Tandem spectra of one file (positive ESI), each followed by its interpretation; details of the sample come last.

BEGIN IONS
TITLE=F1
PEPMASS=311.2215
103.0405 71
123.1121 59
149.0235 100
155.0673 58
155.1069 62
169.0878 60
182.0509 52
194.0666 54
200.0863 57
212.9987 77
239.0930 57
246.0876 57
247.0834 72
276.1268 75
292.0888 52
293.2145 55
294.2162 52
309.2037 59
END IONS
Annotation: Ion formula probably C18H31O4+. Much of the strong signal is not assigned to this ion. Elutes at 77 s.

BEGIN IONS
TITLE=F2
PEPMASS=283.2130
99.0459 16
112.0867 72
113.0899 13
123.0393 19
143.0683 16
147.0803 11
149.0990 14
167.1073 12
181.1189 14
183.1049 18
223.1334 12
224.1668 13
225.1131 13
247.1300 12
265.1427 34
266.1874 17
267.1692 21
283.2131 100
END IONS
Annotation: Mass differences fit NH3 to 266.1874. Elutes at 190 s.

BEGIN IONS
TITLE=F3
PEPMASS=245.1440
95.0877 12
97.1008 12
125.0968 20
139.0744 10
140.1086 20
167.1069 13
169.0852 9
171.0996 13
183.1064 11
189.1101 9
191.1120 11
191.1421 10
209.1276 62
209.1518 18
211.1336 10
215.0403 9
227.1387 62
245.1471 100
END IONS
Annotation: Mass differences fit 3 H2O to 191.1120. Fragments with one fitting formula: 125.0968 C8H13O+. Elutes at 176 s.

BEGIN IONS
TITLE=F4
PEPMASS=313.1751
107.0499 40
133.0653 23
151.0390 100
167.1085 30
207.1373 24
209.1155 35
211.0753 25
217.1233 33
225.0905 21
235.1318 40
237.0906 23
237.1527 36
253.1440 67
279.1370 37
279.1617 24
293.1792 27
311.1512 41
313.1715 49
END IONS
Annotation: Fragments with one fitting formula: 107.0499 C7H7O+. Elutes at 192 s.

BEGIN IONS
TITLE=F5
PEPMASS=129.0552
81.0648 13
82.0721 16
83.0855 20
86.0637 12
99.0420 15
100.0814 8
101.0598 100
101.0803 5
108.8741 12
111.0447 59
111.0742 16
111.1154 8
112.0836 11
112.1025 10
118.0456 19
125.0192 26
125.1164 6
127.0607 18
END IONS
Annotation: Ion formula probably C6H9O3+. Elutes at 91 s.

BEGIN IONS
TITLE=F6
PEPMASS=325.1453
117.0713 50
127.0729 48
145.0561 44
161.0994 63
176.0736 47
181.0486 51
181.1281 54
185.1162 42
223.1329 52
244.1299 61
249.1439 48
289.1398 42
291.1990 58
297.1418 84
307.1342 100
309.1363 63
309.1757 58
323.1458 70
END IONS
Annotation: Ion formula probably C20H21O4+. A better scan would help confirm this. Much of the strong signal is not assigned to this ion. Elutes at 185 s.

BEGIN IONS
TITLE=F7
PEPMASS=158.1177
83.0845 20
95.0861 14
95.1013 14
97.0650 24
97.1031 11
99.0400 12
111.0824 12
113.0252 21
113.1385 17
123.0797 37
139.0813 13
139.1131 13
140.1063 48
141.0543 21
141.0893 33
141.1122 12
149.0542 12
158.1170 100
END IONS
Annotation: The ion is C8H16NO2+. Elutes at 156 s.

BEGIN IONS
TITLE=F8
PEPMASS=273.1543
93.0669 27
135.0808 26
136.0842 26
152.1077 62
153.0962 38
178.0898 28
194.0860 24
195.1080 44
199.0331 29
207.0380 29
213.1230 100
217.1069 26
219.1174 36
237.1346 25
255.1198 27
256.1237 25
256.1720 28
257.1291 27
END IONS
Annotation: Mass differences fit C6H6 to 195.1080. Elutes at 143 s.

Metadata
Listed for the study as a whole: Homo sapiens, environmental samples
Instrument: maXis
Preparation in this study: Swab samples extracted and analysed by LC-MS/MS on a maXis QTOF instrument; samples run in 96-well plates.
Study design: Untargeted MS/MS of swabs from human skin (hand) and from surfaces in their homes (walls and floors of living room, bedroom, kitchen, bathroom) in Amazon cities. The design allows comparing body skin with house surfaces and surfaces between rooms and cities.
Sample metadata: material: house wall surface
Study: Amazon skin and environmental samples
Keywords: Amazon, skin, environment
MassIVE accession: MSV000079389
